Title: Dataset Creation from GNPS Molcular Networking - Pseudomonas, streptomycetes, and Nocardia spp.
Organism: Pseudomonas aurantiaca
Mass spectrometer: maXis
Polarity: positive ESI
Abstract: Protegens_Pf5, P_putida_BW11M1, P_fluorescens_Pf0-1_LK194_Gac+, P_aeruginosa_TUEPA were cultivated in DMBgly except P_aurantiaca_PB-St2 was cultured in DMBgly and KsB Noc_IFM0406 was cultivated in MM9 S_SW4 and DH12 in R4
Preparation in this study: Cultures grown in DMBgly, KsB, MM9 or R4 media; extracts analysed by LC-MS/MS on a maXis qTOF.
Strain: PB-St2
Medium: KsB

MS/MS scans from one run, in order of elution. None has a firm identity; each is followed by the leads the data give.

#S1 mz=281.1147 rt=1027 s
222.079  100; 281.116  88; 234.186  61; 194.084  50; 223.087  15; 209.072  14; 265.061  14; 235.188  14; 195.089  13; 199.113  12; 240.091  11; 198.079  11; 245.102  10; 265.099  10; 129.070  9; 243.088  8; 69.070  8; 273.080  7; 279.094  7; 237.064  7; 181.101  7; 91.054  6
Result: Small ions: 129.070 C10H9+, 91.054 C7H7+, 69.070 C5H9+.

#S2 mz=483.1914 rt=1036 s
207.056  100 C13H7N2O+; 235.051  91; 237.067  73 C14H9N2O2+; 408.147  66 C26H20N2O3+•; 403.145  63 C27H19N2O2+ (C2H8O3 lost); 483.193  59 C29H27N2O5+ (precursor); 447.171  47 C29H23N2O3+ (2 H2O lost); 321.102  45 C22H13N2O+ (C7H14O4 lost); 421.156  41 C27H21N2O3+ (C2H6O2 lost); 347.118  36 C24H15N2O+ (C5H12O4 lost); 349.134  35 C24H17N2O+ (C5H10O4 lost); 320.095  34 C22H12N2O+•; 334.110  32 C23H14N2O+•; 357.139  30 C26H17N2+ (C3H10O5 lost); 359.155  29 C26H19N2+ (C3H8O5 lost); 375.149  29 C26H19N2O+ (C3H8O4 lost); 319.124  27 C23H15N2+ (C6H12O5 lost); 465.182  27 C29H25N2O4+ (H2O lost); 225.067  27 C13H9N2O2+; 385.135  27 C27H17N2O+ (C2H10O4 lost); 404.149  26; 361.134  26 C25H17N2O+ (C4H10O4 lost)
Result: Ion formula probably C29H27N2O5+. Confidence 0.65.

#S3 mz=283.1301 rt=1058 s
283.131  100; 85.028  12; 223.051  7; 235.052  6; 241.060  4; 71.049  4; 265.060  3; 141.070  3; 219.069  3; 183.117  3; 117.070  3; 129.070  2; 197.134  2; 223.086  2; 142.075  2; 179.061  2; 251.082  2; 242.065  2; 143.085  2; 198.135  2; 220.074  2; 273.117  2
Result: Composition C16H20NaO3+; not identified further. Another ion of the same compound would help confirm this.

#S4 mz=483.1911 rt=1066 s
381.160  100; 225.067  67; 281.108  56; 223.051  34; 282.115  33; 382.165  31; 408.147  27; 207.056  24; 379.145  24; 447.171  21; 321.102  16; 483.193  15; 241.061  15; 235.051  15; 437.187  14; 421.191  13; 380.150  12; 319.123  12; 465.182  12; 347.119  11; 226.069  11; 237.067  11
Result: Formula candidates: C29H27N2O5+, score 0.88. If right, neutral C29H26N2O5, [M+H]+. Under C29H27N2O5+: peaks explained: 465.182 C29H25N2O4+, 447.171 C29H23N2O3+, 437.187 C28H25N2O3+, 421.191 C28H25N2O2+, 381.160 C25H21N2O2+, 380.150 C22H22NO5+, 379.145 C25H19N2O2+, 347.119 C24H15N2O+, 321.102 C22H13N2O+, 319.123 C23H15N2+, 281.108 C20H13N2+, 241.061 C13H9N2O3+, 237.067 C14H9N2O2+, 225.067 C13H9N2O2+, 223.051 C13H7N2O2+, 207.056 C13H7N2O+. Precursor loses H2O to 465.182, 2 H2O to 447.171, CH2O2 to 437.187.

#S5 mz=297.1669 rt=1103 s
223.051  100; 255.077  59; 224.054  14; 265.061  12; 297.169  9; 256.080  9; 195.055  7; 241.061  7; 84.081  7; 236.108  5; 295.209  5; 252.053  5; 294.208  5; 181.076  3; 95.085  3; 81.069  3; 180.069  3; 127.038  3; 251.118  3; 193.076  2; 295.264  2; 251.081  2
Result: Composition C14H26NaO5+; not identified further. Another ion of the same compound would help confirm this. Some main peaks are unassigned, so the spectrum may be mixed.

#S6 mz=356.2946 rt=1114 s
84.081  100 C5H10N+; 253.181  46; 339.269  20 C24H35O+ (NH3 lost); 221.154  16; 321.258  15 C24H33+ (H2O + NH3 lost); 327.208  11; 95.086  10 C7H11+; 356.297  9 C24H38NO+ (precursor); 229.159  9 C16H21O+ (C8H17N lost); 201.164  9 C15H21+ (C9H17NO lost); 215.180  8 C16H23+ (C8H15NO lost); 81.070  8 C6H9+; 100.075  7 C5H10NO+; 121.101  7 C9H13+; 211.148  7 C16H19+ (C8H19NO lost); 243.175  6 C17H23O+ (C7H15N lost); 285.197  6; 109.102  6 C8H13+; 254.184  6; 340.273  5; 229.196  5 C17H25+ (C7H13NO lost); 231.174  5
Result: Ion formula probably C24H38NO+. Confidence 0.59.

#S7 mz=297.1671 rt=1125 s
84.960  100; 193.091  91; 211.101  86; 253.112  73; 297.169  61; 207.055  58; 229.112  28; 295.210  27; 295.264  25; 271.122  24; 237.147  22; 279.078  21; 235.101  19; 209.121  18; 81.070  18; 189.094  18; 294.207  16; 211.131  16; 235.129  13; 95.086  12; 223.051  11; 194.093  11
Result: Ion formula probably C14H26NaO5+. This spectrum alone may not be enough to confirm it. Some main peaks are unassigned, so the spectrum may be mixed.

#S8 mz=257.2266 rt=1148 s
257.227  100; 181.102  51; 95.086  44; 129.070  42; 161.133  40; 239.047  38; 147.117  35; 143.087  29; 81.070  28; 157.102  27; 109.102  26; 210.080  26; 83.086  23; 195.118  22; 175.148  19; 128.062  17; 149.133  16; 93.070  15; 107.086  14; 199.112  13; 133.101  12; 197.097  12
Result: Small ions: 161.133 C12H17+, 157.102 C12H13+, 147.117 C11H15+, 133.101 C10H13+, 129.070 C10H9+, 109.102 C8H13+, 95.086 C7H11+, 93.070 C7H9+, 83.086 C6H11+, 81.070 C6H9+.
